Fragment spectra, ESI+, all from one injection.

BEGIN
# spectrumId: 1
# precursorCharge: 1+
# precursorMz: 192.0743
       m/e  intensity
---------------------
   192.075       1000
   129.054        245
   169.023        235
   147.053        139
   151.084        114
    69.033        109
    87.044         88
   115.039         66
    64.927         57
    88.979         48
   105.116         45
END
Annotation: Fragments with one fitting formula: 129.054 C6H9O3+, 115.039 C5H7O3+, 87.044 C4H7O2+, 69.033 C4H5O+. RT = 11.9 min

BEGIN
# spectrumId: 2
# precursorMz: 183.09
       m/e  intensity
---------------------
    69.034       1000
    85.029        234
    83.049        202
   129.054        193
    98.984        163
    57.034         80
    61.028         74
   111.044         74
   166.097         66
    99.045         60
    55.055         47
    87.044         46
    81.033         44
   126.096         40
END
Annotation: Fragments with one fitting formula: 129.054 C6H9O3+, 111.044 C6H7O2+, 61.028 C2H5O2+. RT = 11.9 min

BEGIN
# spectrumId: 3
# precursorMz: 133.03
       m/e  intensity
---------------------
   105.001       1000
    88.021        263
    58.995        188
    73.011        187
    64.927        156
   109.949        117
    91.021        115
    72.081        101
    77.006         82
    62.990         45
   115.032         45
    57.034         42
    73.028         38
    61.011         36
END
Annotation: Reads as aluminium adduct ion (AlCH6N4O2+). RT = 11.9 min

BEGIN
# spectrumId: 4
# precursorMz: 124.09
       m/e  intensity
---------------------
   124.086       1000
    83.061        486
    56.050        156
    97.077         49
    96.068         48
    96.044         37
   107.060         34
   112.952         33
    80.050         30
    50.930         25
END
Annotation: Not annotated. RT = 11.9 min

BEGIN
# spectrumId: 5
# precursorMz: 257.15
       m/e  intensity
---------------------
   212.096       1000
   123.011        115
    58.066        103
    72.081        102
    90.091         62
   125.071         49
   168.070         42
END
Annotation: Fragments with one fitting formula: 90.091 C4H12NO+, 72.081 C4H10N+, 58.066 C3H8N+. RT = 12.0 min

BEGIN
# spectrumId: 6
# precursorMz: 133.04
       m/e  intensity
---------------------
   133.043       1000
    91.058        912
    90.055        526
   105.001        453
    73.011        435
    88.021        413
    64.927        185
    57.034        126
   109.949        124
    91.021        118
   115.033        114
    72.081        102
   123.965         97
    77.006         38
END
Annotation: Fragments with one fitting formula: 57.034 C3H5O+. RT = 12.0 min

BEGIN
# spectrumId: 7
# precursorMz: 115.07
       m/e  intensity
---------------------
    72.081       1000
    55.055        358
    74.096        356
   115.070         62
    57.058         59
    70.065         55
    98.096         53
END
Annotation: Not annotated. RT = 12.0 min

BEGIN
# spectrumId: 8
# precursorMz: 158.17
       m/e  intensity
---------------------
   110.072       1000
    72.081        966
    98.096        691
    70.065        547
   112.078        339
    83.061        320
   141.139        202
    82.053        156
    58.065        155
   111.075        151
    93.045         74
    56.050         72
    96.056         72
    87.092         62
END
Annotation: Unknown. RT = 12.0 min

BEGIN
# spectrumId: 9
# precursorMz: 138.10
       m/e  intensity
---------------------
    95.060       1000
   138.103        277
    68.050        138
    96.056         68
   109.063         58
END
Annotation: No annotation. RT = 12.0 min

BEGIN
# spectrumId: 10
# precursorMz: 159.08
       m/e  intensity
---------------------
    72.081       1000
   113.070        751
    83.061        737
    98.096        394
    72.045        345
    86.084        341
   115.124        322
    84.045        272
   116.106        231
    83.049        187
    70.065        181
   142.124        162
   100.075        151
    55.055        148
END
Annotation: Fragments with one fitting formula: 98.096 C6H12N+, 83.049 C5H7O+, 55.055 C4H7+. RT = 12.0 min

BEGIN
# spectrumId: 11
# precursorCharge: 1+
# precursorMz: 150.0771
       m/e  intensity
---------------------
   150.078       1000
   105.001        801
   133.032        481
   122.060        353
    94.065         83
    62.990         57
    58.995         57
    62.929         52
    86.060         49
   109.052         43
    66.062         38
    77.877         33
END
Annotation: Fragments with one fitting formula: 122.060 C7H8NO+, 94.065 C6H8N+, 86.060 C4H8NO+. RT = 12.0 min

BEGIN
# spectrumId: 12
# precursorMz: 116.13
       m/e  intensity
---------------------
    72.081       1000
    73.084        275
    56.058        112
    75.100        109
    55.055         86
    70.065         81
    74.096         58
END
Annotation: Fragments with one fitting formula: 74.096 C4H12N+, 72.081 C4H10N+. RT = 12.0 min

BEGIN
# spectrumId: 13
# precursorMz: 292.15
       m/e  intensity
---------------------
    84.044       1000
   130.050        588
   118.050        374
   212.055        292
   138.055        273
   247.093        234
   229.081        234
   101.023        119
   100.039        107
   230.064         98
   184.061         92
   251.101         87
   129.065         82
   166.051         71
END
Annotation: Fragments with one fitting formula: 130.050 C5H8NO3+, 129.065 C5H9N2O2+, 118.050 C4H8NO3+, 101.023 C4H5O3+, 100.039 C4H6NO2+, 84.044 C4H6NO+. RT = 12.0 min

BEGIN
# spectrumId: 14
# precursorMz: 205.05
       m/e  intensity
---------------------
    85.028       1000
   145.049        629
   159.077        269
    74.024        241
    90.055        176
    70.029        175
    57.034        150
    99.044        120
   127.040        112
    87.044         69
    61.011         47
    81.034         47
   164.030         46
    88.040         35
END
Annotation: Fragments with one fitting formula: 99.044 C5H7O2+, 90.055 C3H8NO2+, 85.028 C4H5O2+, 74.024 C2H4NO2+, 70.029 C3H4NO+, 57.034 C3H5O+. RT = 12.1 min

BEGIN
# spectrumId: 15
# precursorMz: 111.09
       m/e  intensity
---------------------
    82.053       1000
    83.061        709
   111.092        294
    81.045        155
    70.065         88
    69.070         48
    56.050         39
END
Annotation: Fragments with one fitting formula: 83.061 C4H7N2+, 81.045 C4H5N2+, 70.065 C4H8N+. RT = 12.1 min

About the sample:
Species: Homo sapiens
Instrument: Q Exactive
Preparation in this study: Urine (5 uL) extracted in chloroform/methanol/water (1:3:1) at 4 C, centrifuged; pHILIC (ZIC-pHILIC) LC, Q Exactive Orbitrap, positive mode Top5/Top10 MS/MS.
Method: pHILIC, Q Exactive, positive mode MS/MS
Smoking: ExSmoker
Extract: chloroform/methanol/water (1:3:1)
Clinical group: resistant hypertension patients
Material: urine
Study: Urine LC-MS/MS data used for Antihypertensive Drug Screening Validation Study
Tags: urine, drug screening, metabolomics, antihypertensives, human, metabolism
